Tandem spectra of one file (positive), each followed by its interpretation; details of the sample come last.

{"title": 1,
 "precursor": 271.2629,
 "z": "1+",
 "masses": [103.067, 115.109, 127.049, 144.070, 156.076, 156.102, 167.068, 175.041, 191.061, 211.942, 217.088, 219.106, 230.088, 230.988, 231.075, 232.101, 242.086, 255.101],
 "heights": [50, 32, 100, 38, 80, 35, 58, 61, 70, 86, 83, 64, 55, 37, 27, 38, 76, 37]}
Unknown. RT = 22.1 min

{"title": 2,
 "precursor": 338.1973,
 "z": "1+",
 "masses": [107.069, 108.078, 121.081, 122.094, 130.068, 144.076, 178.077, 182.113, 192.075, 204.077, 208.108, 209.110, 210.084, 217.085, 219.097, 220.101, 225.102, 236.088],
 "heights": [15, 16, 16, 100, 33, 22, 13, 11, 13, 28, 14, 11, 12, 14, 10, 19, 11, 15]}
Not annotated. RT = 22.1 min

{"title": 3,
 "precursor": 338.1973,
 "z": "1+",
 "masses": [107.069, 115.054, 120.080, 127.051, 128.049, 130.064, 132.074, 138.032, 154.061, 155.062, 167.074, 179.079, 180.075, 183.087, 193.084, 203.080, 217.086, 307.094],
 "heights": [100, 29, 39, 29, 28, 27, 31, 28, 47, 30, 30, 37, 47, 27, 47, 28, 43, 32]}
Small ions: 130.064 C9H8N+, 128.049 C9H6N+, 115.054 C9H7+. Possible markers: 130.064 (indole methylene). RT = 22.1 min

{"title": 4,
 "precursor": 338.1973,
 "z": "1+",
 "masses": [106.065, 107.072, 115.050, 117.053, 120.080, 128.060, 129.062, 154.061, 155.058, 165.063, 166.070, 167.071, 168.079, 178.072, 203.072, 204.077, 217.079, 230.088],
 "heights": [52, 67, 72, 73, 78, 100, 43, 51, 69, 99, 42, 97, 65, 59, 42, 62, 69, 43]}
Small ions: 120.080 C8H10N+, 115.050 C4H7N2O2+, 106.065 C7H8N+. Possible markers: 120.080 (phenylalanine immonium). RT = 22.1 min

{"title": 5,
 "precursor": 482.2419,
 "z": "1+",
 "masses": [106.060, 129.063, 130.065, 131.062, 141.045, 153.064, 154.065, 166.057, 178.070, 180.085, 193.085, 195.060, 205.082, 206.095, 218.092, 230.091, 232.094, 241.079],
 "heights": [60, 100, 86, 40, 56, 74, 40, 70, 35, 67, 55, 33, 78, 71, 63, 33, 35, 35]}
Small ions: 154.065 C11H8N+, 130.065 C9H8N+. Possible markers: 130.065 (indole methylene). RT = 22.1 min

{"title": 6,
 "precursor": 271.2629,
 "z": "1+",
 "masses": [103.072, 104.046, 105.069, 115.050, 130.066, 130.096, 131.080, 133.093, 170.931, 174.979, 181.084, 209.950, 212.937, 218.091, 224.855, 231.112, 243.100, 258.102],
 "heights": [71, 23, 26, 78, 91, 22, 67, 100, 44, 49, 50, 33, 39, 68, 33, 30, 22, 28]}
Unknown. RT = 22.2 min

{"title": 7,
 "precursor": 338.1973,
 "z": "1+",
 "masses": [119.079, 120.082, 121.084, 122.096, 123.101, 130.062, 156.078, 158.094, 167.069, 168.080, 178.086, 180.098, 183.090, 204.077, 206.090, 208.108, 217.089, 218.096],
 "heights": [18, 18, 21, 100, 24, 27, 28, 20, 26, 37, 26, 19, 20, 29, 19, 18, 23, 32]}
Small ions: 122.096 C8H12N+. RT = 22.2 min

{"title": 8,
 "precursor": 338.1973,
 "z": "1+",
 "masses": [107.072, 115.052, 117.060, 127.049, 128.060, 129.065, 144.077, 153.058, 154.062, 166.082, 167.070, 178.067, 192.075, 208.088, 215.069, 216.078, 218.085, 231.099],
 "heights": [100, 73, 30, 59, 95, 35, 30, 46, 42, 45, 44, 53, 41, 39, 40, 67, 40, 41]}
Small ions: 167.070 C9H11O3+, 127.049 C5H7N2O2+. RT = 22.2 min

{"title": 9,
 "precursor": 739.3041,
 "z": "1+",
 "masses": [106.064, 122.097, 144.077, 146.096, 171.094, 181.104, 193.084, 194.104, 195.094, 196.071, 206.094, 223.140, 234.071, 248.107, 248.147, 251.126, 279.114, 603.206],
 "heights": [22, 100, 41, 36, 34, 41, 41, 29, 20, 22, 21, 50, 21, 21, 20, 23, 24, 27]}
Small ions: 146.096 C10H12N+, 106.064 C7H8N+. RT = 22.2 min

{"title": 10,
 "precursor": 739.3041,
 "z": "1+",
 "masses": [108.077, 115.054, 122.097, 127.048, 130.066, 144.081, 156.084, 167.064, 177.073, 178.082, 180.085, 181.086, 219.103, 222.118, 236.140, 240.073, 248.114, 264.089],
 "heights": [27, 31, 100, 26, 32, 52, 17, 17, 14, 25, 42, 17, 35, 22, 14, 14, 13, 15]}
Small ions: 122.097 C8H12N+, 115.054 C9H7+. RT = 22.2 min

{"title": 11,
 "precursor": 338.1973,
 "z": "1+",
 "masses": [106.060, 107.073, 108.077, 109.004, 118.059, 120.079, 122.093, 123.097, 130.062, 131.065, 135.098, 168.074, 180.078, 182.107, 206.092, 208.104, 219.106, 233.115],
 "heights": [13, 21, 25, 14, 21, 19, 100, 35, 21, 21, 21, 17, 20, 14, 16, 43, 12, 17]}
Unassigned. RT = 22.3 min

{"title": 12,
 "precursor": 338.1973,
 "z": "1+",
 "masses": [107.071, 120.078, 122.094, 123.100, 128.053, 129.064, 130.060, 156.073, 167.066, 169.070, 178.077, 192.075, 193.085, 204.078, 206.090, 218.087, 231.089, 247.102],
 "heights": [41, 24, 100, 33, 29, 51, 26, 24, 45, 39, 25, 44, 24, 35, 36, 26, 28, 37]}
Unassigned. RT = 22.3 min

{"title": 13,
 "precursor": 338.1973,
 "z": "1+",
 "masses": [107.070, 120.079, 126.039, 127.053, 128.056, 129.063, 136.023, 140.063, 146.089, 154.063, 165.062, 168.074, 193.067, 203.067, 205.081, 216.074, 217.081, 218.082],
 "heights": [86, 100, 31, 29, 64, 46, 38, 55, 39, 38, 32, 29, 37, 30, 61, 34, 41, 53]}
Small ions: 107.070 C4H11O3+. RT = 22.3 min

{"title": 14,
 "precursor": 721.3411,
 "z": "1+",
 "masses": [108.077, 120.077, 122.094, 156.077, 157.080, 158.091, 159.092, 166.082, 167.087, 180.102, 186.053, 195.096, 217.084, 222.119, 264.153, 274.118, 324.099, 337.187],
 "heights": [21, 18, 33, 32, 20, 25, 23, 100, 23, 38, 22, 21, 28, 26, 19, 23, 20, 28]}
No confident match or formula. RT = 22.3 min

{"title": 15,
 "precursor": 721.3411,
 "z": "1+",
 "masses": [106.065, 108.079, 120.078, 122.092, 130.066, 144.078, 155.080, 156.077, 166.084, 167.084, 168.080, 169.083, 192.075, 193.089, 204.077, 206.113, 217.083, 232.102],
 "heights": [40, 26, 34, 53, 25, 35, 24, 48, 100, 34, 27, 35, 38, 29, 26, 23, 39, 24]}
Small ions: 106.065 C7H8N+. RT = 22.3 min

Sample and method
Organism: Mostuea brunonis
MS platform: Agilent 6530 QTOF
Study design: Alkaloid extract of Mostuea brunonis stems was profiled by LC-MS to characterize its alkaloids, including sarpagane-type.
Preparation in this study: Stem alkaloid extract analysed on an Agilent 6530 QTOF.
Sample: method: Agilent 6530 QTOF; extract: alkaloid extract; material: stem
Study: Mostuea brunonis stem alkaloid extract
Repository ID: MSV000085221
